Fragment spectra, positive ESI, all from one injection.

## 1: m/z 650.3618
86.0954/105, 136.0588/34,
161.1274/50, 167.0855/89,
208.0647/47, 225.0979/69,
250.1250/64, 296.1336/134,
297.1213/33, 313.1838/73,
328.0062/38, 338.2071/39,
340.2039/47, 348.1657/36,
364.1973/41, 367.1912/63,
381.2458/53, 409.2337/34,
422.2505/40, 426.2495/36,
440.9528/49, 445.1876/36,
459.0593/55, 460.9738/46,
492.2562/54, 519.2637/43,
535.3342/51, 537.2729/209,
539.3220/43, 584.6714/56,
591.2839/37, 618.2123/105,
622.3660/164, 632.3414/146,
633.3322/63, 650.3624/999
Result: Neutral losses: NH3 to 633.3322, CO to 622.3660. Low-mass fragments fit 86.0954 C5H12N+. Possible markers: 86.0954 (leucine or isoleucine immonium). Formula: undetermined. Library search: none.

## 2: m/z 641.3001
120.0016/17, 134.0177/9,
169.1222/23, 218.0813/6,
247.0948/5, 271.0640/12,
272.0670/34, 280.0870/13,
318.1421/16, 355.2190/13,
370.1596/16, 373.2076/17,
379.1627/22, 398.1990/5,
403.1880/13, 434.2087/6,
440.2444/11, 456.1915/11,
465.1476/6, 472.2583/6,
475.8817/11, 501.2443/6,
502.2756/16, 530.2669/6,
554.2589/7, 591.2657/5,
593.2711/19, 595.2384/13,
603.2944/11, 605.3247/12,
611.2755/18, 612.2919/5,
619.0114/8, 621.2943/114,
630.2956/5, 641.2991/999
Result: Neutral losses: HF to 621.2943, HCl to 605.3247. Formula: undetermined. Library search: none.

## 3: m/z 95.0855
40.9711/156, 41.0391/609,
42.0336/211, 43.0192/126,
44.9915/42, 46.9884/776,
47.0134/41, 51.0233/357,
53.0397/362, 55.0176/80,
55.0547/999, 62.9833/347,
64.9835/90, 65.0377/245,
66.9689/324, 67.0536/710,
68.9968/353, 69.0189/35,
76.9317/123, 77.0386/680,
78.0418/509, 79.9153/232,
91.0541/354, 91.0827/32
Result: Tentative composition C7H11+. The call may need more than this one scan. Much of the strong signal is not assigned to this ion.

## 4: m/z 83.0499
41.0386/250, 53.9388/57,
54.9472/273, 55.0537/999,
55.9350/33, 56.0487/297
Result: Neutral losses: C2H2O to 41.0386. Low-mass fragments fit 55.0537 C4H7+, 41.0386 C3H5+. Formula: undetermined. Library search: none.

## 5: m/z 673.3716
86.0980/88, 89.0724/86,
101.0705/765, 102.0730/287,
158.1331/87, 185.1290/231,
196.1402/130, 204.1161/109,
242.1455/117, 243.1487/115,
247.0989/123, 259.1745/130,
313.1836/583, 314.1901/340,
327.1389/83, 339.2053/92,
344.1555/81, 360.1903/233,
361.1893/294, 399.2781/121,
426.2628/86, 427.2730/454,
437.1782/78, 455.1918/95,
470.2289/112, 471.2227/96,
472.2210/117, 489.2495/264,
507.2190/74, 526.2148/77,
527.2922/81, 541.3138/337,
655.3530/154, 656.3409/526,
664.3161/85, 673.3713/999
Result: Low-mass fragments fit 101.0705 C4H9N2O+. Formula: undetermined. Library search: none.

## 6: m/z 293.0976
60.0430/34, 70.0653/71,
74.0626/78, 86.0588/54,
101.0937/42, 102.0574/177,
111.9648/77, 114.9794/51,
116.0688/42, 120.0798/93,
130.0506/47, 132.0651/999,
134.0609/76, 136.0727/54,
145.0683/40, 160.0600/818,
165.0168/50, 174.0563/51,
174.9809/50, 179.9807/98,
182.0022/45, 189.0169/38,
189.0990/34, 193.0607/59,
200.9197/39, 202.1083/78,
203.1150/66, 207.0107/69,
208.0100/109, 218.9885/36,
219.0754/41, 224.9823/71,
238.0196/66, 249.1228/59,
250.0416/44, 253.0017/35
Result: Tentatively EDTA, O=C(O)CN(CCN(CC(=O)O)CC(=O)O)CC(=O)O (C10H16N2O8, [M+H]+). Class: Carboxylic acids and derivatives.
Peak formulas, by exact mass: 70.0653 C4H8N+; 86.0588 C4H8NO+; 120.0798 C8H10N+; 130.0506 C5H8NO3+; 132.0651 C5H10NO3+; 134.0609 C8H8NO+; 160.0600 C6H10NO4+; 165.0168 C8H5O4+; 193.0607 C9H9N2O3+; 202.1083 C9H16NO4+ loss of CHNO4; 208.0100 C5H6NO8+ loss of C5H11N
Candidates for C10H16N2O8 [M+H]+, with the chance of each: 62% EDTA, O=C(O)CN(CCN(CC(=O)O)CC(=O)O)CC(=O)O; 4% O=COCN(CCN(CC(=O)O)CC(=O)O)COC=O; 34% something else

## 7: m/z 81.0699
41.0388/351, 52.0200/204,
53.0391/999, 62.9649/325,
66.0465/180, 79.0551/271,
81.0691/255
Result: Tentative composition C6H9+.
Peak formulas, by exact mass: 41.0388 C3H5+ loss of C3H4; 53.0391 C4H5+ loss of C2H4; 81.0691 C6H9+ precursor

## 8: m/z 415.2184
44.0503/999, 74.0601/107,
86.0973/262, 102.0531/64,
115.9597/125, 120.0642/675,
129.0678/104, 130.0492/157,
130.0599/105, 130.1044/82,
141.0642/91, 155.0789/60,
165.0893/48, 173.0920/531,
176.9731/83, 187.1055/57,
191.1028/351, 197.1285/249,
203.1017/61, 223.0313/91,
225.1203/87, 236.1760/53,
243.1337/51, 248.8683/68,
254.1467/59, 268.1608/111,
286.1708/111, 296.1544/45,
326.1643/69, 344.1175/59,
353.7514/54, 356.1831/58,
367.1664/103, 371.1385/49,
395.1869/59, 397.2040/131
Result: Tentative composition C18H31N4O7+.
Peak formulas, by exact mass: 44.0503 C2H6N+; 74.0601 C3H8NO+; 86.0973 C5H12N+; 130.0492 C5H8NO3+; 130.0599 C4H8N3O2+; 173.0920 C7H13N2O3+; 191.1028 C7H15N2O4+; 197.1285 C10H17N2O2+; 203.1017 C8H15N2O4+; 223.0313 C4H7N4O7+; 236.1760 C13H22N3O+; 243.1337 C11H19N2O4+; 356.1831 C16H26N3O6+ loss of C2H5NO

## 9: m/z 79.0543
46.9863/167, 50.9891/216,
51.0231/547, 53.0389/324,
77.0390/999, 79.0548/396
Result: Tentative composition C6H7+.

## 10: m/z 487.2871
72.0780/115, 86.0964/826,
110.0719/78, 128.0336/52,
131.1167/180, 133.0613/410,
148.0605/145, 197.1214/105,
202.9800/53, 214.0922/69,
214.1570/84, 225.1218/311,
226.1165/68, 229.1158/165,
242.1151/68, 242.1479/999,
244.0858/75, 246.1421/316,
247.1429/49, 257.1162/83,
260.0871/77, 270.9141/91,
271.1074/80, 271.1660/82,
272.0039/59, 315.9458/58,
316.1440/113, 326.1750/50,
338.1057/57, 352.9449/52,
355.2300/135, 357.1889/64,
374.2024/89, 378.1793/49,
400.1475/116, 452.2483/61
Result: Low-mass fragments fit 128.0336 C5H6NO3+, 86.0964 C5H12N+. Possible markers: 86.0964 (leucine or isoleucine immonium). Formula: undetermined. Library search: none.

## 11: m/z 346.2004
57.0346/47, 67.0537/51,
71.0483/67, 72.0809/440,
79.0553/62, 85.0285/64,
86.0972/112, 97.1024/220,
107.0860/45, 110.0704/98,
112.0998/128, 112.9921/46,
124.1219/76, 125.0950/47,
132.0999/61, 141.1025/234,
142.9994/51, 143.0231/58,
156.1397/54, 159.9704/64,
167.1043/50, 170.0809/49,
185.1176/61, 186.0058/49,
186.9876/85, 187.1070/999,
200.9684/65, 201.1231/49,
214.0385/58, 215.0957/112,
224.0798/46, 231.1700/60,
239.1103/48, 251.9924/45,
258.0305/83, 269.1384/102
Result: Tentative composition C20H28NO4+. Much of the strong signal is not assigned to this ion.

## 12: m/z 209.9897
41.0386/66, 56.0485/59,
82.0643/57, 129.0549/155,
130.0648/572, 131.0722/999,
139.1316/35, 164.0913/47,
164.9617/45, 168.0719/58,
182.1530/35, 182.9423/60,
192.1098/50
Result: Formula: undetermined. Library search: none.

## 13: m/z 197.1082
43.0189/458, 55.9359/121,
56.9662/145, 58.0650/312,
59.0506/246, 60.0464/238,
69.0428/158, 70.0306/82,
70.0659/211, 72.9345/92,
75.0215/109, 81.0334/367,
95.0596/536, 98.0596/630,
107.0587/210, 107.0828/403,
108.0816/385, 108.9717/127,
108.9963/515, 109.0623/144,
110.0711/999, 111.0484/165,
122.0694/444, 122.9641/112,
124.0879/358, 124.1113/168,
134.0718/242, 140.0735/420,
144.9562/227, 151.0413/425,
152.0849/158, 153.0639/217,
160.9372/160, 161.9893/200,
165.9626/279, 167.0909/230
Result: Low-mass fragments fit 58.0650 C3H8N+. Formula: undetermined. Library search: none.

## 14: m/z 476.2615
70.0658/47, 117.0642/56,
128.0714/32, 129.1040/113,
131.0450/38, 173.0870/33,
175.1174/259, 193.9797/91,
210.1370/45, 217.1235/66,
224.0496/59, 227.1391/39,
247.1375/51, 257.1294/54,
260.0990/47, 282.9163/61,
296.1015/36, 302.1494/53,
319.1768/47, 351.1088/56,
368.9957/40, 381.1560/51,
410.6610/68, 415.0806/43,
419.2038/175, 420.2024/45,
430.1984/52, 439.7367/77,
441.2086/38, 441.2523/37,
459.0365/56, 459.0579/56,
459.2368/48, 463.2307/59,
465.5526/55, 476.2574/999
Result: Neutral losses: NH3 to 459.2368. Low-mass fragments fit 128.0714 C6H10NO2+, 70.0658 C4H8N+. Possible markers: 70.0658 (proline immonium). Formula: undetermined. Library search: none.

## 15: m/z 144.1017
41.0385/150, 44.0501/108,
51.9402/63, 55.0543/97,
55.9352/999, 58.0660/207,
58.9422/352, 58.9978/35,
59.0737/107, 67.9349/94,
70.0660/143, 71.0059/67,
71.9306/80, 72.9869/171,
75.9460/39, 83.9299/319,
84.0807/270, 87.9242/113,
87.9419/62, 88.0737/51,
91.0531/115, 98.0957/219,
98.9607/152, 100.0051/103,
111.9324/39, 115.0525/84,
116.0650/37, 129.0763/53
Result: The ion is C7H14NO2+. Much of the strong signal is not assigned to this ion.

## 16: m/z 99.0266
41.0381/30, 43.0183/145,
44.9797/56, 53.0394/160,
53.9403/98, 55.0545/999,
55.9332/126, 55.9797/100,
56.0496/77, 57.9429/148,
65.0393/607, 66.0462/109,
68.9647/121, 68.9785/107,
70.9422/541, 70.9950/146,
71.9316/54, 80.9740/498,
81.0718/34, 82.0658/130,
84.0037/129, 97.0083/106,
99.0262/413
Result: Tentative composition C5H7S+. The call may need more than this one scan.
Peak formulas, by exact mass: 44.9797 CHS+ loss of C4H6; 53.0394 C4H5+ loss of CH2S; 55.0545 C4H7+ loss of CS; 65.0393 C5H5+ loss of H2S; 68.9785 C3HS+ loss of C2H6; 70.9950 C3H3S+ loss of C2H4; 99.0262 C5H7S+ precursor
Candidates for C5H6S [M+H]+, with the chance of each: 16% 3-Methylthiophene, Cc1ccsc1; 8% penta-2,4-dienethial, C=CC=CC=S; 6% 2-Methylthiophene, Cc1cccs1; 70% something else

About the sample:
Sample origin: Homo sapiens
Instrument: 6545 Q-TOF LC/MS
Title: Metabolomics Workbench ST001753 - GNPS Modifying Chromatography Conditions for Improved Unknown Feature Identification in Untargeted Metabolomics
